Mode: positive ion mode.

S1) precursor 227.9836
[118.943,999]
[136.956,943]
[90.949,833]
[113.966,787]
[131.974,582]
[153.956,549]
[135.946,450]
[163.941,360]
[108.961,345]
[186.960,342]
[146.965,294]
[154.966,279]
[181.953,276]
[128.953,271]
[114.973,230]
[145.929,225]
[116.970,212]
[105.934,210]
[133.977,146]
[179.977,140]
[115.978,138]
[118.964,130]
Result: Reads as inorganic or metal-containing ion. Confidence 0.80. RT 6.8 min.

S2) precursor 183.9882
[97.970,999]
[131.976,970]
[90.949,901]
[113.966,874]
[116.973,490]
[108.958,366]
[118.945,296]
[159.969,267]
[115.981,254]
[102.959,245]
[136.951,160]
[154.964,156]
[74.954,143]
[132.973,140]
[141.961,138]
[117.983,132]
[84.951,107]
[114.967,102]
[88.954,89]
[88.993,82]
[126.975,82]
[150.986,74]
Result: Reads as inorganic or metal-containing ion. Confidence 0.80. RT 6.7 min.

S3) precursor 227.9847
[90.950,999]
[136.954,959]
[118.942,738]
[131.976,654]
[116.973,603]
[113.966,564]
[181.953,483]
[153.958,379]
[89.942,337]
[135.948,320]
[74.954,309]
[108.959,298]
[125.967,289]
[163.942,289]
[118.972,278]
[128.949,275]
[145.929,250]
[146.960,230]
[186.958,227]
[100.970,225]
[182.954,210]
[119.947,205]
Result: Reads as inorganic or metal-containing ion. Confidence 0.80. RT 6.7 min.

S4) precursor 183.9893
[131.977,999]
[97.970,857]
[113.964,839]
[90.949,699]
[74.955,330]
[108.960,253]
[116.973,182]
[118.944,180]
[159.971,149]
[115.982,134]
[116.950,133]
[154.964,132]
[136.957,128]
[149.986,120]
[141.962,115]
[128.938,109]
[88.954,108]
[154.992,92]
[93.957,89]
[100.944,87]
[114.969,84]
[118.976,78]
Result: Reads as inorganic or metal-containing ion. Confidence 0.80. RT 6.8 min.

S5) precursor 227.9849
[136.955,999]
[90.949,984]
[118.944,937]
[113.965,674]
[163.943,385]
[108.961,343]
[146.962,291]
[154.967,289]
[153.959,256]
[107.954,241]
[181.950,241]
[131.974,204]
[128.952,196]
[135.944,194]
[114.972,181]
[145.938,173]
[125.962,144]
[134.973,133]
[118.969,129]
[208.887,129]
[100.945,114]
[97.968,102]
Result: Reads as inorganic or metal-containing ion. A better scan would help confirm this. Confidence 0.78. RT 6.7 min.

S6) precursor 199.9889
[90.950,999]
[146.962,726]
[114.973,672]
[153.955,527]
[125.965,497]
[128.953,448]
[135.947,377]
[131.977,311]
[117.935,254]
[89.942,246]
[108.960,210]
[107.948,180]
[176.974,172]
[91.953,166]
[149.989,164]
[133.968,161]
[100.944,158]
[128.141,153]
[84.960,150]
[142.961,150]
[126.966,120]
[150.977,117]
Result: Reads as inorganic or metal-containing ion. Confidence 0.80. RT 6.7 min.

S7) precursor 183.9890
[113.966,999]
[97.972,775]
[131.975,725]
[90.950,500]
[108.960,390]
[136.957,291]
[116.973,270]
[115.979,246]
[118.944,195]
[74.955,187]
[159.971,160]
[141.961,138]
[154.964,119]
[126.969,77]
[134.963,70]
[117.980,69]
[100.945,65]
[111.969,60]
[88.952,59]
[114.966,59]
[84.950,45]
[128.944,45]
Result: Reads as inorganic or metal-containing ion. Confidence 0.80. RT 6.8 min.

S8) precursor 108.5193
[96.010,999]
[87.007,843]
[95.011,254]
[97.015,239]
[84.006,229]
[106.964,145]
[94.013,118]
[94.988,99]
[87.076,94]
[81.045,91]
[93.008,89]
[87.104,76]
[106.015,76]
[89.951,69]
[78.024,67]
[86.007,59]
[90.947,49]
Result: No formula scored well. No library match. RT 6.7 min.

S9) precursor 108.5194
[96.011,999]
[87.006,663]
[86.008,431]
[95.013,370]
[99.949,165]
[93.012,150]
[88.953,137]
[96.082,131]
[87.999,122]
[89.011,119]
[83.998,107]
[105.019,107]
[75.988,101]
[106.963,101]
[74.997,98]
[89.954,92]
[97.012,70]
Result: No formula scored well. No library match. RT 6.8 min.

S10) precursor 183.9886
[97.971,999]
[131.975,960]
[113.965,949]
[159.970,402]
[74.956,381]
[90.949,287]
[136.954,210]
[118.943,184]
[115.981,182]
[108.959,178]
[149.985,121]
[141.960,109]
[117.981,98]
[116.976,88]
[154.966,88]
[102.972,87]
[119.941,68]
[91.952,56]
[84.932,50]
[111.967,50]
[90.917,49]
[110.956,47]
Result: Reads as inorganic or metal-containing ion. Confidence 0.80. RT 6.8 min.

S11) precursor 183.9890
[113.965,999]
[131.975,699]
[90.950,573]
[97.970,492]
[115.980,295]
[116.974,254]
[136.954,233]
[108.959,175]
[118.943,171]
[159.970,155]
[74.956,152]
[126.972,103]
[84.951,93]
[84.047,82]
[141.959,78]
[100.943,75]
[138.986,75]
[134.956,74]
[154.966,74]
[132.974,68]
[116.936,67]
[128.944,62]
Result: Reads as inorganic or metal-containing ion. Confidence 0.80. RT 6.8 min.

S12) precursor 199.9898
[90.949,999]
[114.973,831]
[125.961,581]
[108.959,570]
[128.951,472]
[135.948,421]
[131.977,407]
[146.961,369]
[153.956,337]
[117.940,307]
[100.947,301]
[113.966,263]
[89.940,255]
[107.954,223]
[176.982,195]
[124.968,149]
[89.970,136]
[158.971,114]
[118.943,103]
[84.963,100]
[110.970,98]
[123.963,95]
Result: Reads as inorganic or metal-containing ion. Confidence 0.80. RT 6.7 min.

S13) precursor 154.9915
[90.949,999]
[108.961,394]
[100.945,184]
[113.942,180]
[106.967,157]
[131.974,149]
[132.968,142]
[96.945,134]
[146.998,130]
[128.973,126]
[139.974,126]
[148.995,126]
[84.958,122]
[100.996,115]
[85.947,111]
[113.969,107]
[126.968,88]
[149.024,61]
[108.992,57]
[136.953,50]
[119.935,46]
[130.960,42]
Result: Reads as inorganic or metal-containing ion. A better scan would help confirm this. Confidence 0.78. RT 6.8 min.

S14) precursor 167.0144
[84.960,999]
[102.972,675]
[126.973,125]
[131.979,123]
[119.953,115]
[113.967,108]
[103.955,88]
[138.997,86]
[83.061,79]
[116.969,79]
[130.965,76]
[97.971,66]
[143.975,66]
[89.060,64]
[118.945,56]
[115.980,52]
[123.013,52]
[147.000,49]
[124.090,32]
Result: Reads as calcium adduct ion (CaC5H7N2O2+). A better scan would help confirm this. Confidence 0.81. RT 6.7 min.

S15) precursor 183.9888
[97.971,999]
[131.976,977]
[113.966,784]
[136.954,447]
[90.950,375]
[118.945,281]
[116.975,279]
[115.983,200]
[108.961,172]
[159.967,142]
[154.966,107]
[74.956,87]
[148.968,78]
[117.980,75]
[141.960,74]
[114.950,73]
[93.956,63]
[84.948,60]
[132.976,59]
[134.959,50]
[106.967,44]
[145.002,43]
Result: Reads as inorganic or metal-containing ion. Confidence 0.80. RT 6.7 min.

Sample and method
The study covers: Mus musculus, Trypanosoma cruzi
MS platform: maXis
Study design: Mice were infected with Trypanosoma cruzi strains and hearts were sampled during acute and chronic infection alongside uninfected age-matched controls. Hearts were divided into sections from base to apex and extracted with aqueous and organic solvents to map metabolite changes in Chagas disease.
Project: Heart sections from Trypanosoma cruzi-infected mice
